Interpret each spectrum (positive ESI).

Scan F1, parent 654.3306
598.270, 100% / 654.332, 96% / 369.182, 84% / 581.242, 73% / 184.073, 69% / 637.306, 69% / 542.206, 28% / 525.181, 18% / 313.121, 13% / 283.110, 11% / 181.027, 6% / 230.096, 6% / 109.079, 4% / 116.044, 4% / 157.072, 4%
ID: Best ion formula, uncertain: C33H54NO8P2+. A better scan would help confirm this. Confidence 0.79. It comes off at 477 s.
Assigned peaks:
181.027 C5H10O5P+
184.073 C5H15NO4P+
230.096 C17H12N+
283.110 C14H20O4P+
369.182 C19H30O5P+
525.181 C25H35O8P2+
542.206 C25H38NO8P2+
581.242 C29H43O8P2+
598.270 C29H46NO8P2+
637.306 C33H51O8P2+
654.332 C33H54NO8P2+ precursor

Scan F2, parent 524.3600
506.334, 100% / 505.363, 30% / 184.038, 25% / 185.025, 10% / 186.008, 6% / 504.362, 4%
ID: Best ion formula, uncertain: C26H53NO7P+. What was isolated is the M+2 isotope of that ion. It comes off at 470 s.

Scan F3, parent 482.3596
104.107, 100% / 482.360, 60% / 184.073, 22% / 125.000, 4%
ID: Likely the lipid LPC O-16:0 (C24H52NO6P, [M+H]+). Confidence 0.84. It comes off at 498 s.
Assigned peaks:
104.107 C5H14NO+
125.000 C2H6O4P+
184.073 C5H15NO4P+
482.360 C24H53NO6P+ precursor

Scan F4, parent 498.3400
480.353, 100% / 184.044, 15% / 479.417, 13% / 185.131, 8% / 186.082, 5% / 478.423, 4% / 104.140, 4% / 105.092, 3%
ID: Best ion formula, uncertain: C27H48NO7+. A better scan would help confirm this. Some main peaks are unassigned, so the spectrum may be mixed. It comes off at 465 s.

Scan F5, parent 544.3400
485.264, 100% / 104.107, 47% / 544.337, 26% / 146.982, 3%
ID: Best ion formula, uncertain: C28H51NO7P+. It comes off at 471 s.

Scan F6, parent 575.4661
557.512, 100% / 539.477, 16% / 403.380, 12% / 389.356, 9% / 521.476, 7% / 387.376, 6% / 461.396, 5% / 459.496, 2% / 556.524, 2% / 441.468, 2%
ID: The ion is C36H63O5+. A better scan would help confirm this. Some main peaks are unassigned, so the spectrum may be mixed. It comes off at 529 s.

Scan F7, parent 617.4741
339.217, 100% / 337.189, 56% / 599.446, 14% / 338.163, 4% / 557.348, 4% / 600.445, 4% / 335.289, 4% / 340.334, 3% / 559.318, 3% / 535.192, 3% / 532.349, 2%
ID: Best ion formula, uncertain: C36H66NaO6+. A better scan would help confirm this. Confidence 0.88. It comes off at 520 s.
Assigned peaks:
339.217 C19H31O5+

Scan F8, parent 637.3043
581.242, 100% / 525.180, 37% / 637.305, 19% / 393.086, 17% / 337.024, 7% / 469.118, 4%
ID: Mass differences fit C4H8 to 581.242. Tentative formulas, best first: C28H46N4NaO11+ 0.12. It comes off at 511 s.

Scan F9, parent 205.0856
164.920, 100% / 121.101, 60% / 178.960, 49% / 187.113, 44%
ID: Best ion formula, uncertain: C12H13O3+. It comes off at 512 s.

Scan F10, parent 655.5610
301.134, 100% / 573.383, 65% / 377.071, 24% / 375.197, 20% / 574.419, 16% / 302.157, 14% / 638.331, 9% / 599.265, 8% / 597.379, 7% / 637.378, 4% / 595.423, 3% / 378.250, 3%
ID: Best ion formula, uncertain: C38H75N2O6+. A better scan would help confirm this. It comes off at 540 s.

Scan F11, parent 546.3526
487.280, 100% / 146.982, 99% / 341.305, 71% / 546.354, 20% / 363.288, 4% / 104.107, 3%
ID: Likely the lipid LPC 18:0 (C26H54NO7P, [M+Na]+). Confidence 0.74. It comes off at 526 s.
Assigned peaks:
146.982 C2H5NaO4P+
341.305 C21H41O3+
487.280 C23H45NaO7P+
546.354 C26H54NNaO7P+ precursor

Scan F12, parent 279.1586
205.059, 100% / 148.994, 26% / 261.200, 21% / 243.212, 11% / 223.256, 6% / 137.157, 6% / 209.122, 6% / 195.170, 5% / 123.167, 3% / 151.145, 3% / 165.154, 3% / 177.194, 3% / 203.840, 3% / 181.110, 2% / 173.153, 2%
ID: The ion is C16H23O4+. A better scan would help confirm this. Some main peaks are unassigned, so the spectrum may be mixed. It comes off at 493 s.

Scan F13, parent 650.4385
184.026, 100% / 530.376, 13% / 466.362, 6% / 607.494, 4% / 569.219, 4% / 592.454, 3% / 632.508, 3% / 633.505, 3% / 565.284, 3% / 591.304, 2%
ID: Best ion formula, uncertain: C33H65NO9P+. A better scan would help confirm this. Some main peaks are unassigned, so the spectrum may be mixed. It comes off at 509 s.

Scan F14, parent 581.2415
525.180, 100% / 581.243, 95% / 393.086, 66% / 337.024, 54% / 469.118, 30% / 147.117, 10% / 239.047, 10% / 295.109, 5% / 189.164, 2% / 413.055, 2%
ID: Mass differences fit C4H8 to 525.180. Fragments with one fitting formula: 147.117 C11H15+. Tentative formulas, best first: C29H43O8P2+ 0.18. It comes off at 481 s.

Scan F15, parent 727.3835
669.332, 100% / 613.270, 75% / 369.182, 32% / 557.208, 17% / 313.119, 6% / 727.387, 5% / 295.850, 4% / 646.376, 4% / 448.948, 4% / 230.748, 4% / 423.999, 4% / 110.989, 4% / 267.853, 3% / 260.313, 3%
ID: Tentative formulas, best first: C32H59N2O16+ 0.12. It comes off at 493 s.

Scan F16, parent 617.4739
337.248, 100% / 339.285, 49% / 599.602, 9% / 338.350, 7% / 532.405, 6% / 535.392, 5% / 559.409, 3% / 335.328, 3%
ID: Best ion formula, uncertain: C36H66NaO6+. A better scan would help confirm this. It comes off at 496 s.

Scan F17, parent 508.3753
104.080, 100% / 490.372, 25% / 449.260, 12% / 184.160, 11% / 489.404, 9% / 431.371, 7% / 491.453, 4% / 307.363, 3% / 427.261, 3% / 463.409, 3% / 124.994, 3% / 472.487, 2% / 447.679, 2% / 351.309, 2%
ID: Best ion formula, uncertain: C26H55NO6P+. Some main peaks are unassigned, so the spectrum may be mixed. It comes off at 510 s.

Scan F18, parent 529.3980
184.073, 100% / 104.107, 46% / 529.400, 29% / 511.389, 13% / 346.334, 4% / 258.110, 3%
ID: Mass differences fit H2O to 511.389. Tentative formulas, best first: C32H53N2O4+ 0.82. If right, neutral C32H52N2O4, [M+H]+. Under C32H53N2O4+: main product ions: 511.389 C32H51N2O3+, 104.107 C5H14NO+. It comes off at 465 s.

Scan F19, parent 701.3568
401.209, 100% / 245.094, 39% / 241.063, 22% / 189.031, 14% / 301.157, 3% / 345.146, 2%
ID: Best ion formula, uncertain: C35H59O10P2+. Confidence 0.75. It comes off at 515 s.
Assigned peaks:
189.031 C7H10O4P+
241.063 C11H14O4P+
245.094 C11H18O4P+
401.209 C20H34O6P+

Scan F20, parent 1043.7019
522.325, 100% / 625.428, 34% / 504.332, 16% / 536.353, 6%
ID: The ion is C52H105N2O14P2+. A better scan would help confirm this. Some main peaks are unassigned, so the spectrum may be mixed. It comes off at 472 s.

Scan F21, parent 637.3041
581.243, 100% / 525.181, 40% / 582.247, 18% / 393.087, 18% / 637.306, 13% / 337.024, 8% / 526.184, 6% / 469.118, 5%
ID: Best ion formula, uncertain: C33H51O8P2+. Confidence 0.58. It comes off at 477 s.
Possible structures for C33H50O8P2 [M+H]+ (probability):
CC(C)(C)c1ccc(OP2(=O)OCC3(CO2)COP(=O)(Oc2ccc(C(C)(C)C)cc2C(C)(C)C)OC3)c(C(C)(C)C)c1 0.47
none of these 0.53
Assigned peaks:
337.024 C11H15O8P2+
393.087 C15H23O8P2+
469.118 C21H27O8P2+
525.181 C25H35O8P2+
581.243 C29H43O8P2+
637.306 C33H51O8P2+ precursor

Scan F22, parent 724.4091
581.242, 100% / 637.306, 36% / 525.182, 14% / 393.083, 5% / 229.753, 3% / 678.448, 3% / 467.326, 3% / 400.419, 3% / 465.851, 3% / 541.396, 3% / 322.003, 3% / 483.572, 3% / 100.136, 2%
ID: Tentative formulas, best first: C34H62NO15+ 0.55. If right, neutral C34H58O15, [M+NH4]+. Under C34H62NO15+: assigned ions: 637.306 C29H49O15+, 581.242 C25H41O15+, 525.182 C21H33O15+. It comes off at 479 s.

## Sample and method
Sample origin: Homo sapiens
Instrument: LTQ Velos ETD
Sample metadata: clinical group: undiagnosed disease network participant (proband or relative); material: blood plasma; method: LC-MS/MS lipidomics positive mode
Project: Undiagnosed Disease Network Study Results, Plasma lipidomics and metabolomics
